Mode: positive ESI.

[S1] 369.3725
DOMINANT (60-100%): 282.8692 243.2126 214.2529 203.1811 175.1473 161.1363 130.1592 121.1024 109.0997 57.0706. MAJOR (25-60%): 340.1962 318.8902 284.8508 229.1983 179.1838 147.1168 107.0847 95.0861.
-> No confident formula. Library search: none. Retention time: 1098 s.

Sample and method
Species: Mus musculus
MS platform: 6545 Q-TOF LC/MS
Preparation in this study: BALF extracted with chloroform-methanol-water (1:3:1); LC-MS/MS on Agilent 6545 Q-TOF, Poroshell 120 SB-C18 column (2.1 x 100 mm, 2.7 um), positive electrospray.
Sample metadata: treatment: IL-10 engineered extracellular vesicles; extract: chloroform-methanol-water (1:3:1); health: ARDS (acute respiratory distress syndrome); latitude and longitude as deposited: 40.00 N, 83.02 W; material: bronchoalveolar lavage fluid
Title: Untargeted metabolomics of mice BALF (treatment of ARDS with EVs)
